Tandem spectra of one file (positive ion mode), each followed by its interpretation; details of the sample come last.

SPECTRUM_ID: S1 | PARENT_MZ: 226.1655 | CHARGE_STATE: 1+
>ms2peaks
84.9599; 99 | 89.0598; 523 "C4H9O2+ (loss of C5H15NO3)"
100.1121; 821 | 103.0754; 999 "C5H11O2+ (loss of C4H13NO3)"
133.0860; 262 "C6H13O3+ (loss of C3H11NO2)" | 147.1015; 131 "C7H15O3+ (loss of C2H9NO2)"
163.9427; 136 | 170.0813; 90
209.1416; 504 | 209.1677; 204
$$$$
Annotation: Ion formula C9H24NO5+; adduct and structure open. A better scan would help confirm this. (p = 0.98). Retention time: 1.3 min.

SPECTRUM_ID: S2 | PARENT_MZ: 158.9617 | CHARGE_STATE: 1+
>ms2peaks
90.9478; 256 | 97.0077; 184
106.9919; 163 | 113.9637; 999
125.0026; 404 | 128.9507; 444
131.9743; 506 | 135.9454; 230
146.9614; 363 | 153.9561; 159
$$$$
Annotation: Likely inorganic or metal-containing ion. (p = 0.80). Retention time: 1.2 min.

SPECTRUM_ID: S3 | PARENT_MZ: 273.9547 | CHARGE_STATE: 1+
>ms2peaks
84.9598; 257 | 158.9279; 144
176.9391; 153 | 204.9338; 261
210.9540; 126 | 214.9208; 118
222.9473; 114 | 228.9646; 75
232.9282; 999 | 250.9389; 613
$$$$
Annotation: Likely inorganic or metal-containing ion. (p = 0.80). Retention time: 1.2 min.

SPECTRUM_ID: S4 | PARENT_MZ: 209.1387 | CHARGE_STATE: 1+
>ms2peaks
84.9598; 55 | 89.0598; 653 "C4H9O2+ (loss of C5H12O3)"
103.0754; 999 "C5H11O2+ (*CCOCCOC)" | 104.0788; 56
133.0859; 214 "C6H13O3+ (loss of C3H8O2)" | 147.1014; 62 "C7H15O3+ (*CCOCCOCCOC)"
192.1021; 65 | 209.1386; 84 "precursor"
$$$$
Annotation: [M+H]+ of C9H20O5, probably COCCOCCOCCOCCO. Class: Organooxygen compounds. (p = 0.82). Retention time: 1.3 min.
Candidates for C9H20O5 [M+H]+, with the chance of each: COCCOCCOCCOCCO (82%); other (18%)

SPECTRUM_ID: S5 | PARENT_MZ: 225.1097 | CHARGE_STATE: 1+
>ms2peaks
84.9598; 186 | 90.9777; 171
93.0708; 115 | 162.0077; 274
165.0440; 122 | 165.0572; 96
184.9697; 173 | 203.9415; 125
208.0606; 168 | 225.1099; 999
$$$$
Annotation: Ion formula probably C10H18NaO4+. Retention time: 1.2 min.

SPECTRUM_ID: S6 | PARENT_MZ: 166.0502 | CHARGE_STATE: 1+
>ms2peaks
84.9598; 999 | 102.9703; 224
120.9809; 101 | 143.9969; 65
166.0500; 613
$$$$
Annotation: Probably not a sample metabolite as such: calcium adduct ion, CaC2H12N3O3+. (p = 0.59). Retention time: 1.2 min.

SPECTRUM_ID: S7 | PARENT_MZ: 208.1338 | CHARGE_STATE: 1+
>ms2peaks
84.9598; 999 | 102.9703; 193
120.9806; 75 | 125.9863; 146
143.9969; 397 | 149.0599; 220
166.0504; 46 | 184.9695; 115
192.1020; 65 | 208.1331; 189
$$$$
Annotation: Ion formula probably C12H18NO2+. Some main peaks are unassigned, so the spectrum may be mixed. Retention time: 1.2 min.

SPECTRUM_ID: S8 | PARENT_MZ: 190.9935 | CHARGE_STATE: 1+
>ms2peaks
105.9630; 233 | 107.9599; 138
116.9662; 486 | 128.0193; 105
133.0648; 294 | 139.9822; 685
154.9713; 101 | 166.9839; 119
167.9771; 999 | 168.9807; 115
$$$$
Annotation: Likely inorganic or metal-containing ion. (p = 0.80). Retention time: 1.2 min.

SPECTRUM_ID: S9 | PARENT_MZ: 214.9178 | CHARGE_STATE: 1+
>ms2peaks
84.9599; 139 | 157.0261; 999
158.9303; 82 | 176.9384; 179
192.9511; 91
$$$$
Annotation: Likely inorganic or metal-containing ion. (p = 0.80). Retention time: 1.2 min.

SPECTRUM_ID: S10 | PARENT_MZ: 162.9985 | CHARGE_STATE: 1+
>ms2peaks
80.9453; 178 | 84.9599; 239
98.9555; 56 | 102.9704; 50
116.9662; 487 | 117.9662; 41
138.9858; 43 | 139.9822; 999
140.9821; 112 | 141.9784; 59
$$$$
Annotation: Likely inorganic or metal-containing ion. (p = 0.80). Retention time: 1.2 min.

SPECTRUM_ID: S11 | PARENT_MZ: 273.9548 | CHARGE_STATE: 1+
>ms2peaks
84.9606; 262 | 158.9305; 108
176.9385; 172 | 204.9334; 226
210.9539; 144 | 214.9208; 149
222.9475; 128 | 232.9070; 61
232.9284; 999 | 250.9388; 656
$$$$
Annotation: Likely inorganic or metal-containing ion. (p = 0.80). Retention time: 1.2 min.

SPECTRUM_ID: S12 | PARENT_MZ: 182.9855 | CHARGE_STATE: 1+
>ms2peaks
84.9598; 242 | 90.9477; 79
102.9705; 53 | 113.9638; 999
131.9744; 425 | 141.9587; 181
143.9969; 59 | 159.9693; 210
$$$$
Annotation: Likely inorganic or metal-containing ion. (p = 0.80). Retention time: 1.2 min.

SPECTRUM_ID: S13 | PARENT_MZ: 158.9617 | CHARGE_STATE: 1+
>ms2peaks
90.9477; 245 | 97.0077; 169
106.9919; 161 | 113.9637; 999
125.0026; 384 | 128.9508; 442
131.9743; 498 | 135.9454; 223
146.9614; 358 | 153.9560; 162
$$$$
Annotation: Likely inorganic or metal-containing ion. (p = 0.80). Retention time: 1.3 min.

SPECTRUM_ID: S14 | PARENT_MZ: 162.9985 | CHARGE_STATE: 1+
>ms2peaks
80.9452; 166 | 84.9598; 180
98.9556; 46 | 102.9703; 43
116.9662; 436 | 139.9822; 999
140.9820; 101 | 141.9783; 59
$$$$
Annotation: Likely inorganic or metal-containing ion. (p = 0.80). Retention time: 1.3 min.

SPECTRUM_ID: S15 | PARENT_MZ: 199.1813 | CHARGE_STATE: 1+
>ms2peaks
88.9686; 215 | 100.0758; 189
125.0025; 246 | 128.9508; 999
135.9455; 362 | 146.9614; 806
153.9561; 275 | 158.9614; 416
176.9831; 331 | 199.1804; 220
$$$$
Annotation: Ion formula probably C11H23N2O+. The call may need more than this one scan. Some main peaks are unassigned, so the spectrum may be mixed. Retention time: 1.2 min.

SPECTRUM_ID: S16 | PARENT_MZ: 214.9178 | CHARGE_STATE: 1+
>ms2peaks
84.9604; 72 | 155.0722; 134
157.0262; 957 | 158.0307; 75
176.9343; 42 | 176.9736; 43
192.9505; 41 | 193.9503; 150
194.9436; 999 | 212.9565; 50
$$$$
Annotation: Likely inorganic or metal-containing ion. A better scan would help confirm this. (p = 0.78). Retention time: 1.3 min.

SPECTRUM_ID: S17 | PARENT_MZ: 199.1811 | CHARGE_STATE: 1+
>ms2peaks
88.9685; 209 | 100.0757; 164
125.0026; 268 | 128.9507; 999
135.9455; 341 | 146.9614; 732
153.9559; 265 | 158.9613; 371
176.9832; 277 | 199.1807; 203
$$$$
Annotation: Ion formula probably C11H23N2O+. The call may need more than this one scan. Some main peaks are unassigned, so the spectrum may be mixed. Retention time: 1.3 min.

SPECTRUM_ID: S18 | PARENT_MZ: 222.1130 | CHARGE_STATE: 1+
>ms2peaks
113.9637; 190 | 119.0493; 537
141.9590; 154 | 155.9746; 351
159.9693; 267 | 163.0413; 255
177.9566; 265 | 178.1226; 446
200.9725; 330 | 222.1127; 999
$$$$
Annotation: Ion formula C12H16NO3+; adduct and structure open. Retention time: 1.3 min.

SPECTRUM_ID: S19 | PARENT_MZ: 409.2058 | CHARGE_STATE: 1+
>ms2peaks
80.9486; 25 | 90.9775; 23
141.8224; 21 | 197.0656; 21
232.9318; 78 | 252.0981; 25 "C11H14N3O4+ (loss of C6H16NNaO2)"
296.1210; 260 "C11H19N3NaO5+ (loss of C6H11NO)" | 297.1294; 28
344.0427; 24 | 409.2056; 999 "precursor"
$$$$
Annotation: Ion formula probably C17H30N4NaO6+. (p = 0.67). Retention time: 1.3 min.

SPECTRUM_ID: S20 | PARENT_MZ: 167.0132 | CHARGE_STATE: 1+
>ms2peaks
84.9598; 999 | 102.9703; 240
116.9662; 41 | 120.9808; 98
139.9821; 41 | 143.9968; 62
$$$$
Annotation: Likely inorganic or metal-containing ion. (p = 0.80). Retention time: 1.3 min.

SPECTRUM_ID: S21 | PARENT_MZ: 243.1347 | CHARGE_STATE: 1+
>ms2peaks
86.0972; 33 "C5H12N+ (loss of C6H7NO4)" | 151.0878; 28
153.1041; 34 | 165.1046; 44
179.1181; 100 "C10H15N2O+ (loss of CH2O2 + H2O)" | 207.1137; 59 "C11H15N2O2+ (loss of 2 H2O)"
220.9097; 30 | 225.1242; 110 "C11H17N2O3+ (loss of H2O)"
226.1295; 26 | 243.1342; 999 "precursor"
$$$$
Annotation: Ion formula probably C11H19N2O4+. A better scan would help confirm this. (p = 0.77). Retention time: 1.2 min.

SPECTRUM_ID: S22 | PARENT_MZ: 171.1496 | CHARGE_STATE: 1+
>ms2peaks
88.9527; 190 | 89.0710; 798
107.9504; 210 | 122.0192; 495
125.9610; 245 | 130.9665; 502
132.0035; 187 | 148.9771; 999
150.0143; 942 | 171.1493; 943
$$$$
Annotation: Ion formula probably C9H19N2O+. A better scan would help confirm this. Some main peaks are unassigned, so the spectrum may be mixed. Retention time: 1.2 min.

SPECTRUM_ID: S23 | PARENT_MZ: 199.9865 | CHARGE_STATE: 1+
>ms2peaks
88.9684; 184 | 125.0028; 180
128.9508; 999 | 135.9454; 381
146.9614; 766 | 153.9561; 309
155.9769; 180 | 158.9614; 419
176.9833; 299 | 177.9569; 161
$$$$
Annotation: Likely inorganic or metal-containing ion. (p = 0.80). Retention time: 1.3 min.

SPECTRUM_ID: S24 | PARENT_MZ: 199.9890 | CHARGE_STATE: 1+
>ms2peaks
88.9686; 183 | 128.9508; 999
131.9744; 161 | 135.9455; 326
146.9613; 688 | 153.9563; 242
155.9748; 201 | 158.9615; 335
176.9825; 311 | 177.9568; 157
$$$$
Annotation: Likely inorganic or metal-containing ion. (p = 0.80). Retention time: 1.2 min.

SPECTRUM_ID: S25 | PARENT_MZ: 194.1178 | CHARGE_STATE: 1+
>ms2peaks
107.0492; 35 "C7H7O+ (loss of C4H9NO)" | 113.9635; 26
135.0441; 552 "C8H7O2+ (loss of C3H9N)" | 136.0476; 50
150.0552; 87 "C8H8NO2+ (loss of C3H8)" | 170.9730; 26
172.9527; 22 | 178.0499; 112
194.1176; 999 "precursor"
$$$$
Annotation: Ion C11H16NO2+, likely [M+H]+ of C11H15NO2; structure open. (p = 0.73). Retention time: 1.2 min.

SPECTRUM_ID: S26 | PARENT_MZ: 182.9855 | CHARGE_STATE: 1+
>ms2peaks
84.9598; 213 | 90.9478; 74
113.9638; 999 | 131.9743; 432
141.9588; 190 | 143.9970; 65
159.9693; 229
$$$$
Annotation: Likely inorganic or metal-containing ion. (p = 0.80). Retention time: 1.3 min.

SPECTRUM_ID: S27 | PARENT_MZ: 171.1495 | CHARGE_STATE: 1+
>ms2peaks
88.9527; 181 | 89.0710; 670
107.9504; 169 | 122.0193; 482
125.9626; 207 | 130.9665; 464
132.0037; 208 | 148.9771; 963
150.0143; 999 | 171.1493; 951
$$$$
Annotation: Ion formula probably C9H19N2O+. A better scan would help confirm this. Some main peaks are unassigned, so the spectrum may be mixed. Retention time: 1.3 min.

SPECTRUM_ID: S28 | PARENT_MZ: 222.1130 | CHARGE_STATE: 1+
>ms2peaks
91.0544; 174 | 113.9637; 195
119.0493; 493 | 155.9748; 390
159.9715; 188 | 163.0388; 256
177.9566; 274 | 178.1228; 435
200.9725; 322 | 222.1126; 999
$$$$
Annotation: Ion formula C12H16NO3+; adduct and structure open. Retention time: 1.2 min.

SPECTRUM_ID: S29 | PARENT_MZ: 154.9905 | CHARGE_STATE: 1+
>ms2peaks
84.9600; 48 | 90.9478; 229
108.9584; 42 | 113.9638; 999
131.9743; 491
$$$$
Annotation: Probably not a sample metabolite as such: iron adduct ion, FeC4H7N2O+. (p = 0.92). Retention time: 1.2 min.

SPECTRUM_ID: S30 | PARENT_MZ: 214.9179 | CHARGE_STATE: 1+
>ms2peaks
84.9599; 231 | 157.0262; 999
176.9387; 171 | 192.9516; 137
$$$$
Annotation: Likely inorganic or metal-containing ion. (p = 0.80). Retention time: 1.2 min.

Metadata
Source: Zea mays
MS platform: Q-Exactive
Study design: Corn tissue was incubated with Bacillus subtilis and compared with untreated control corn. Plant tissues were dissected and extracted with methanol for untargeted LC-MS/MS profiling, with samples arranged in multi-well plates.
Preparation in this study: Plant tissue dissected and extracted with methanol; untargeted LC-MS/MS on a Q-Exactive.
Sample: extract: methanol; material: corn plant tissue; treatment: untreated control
Data set: Corn-Bacillus Interaction V
Tags: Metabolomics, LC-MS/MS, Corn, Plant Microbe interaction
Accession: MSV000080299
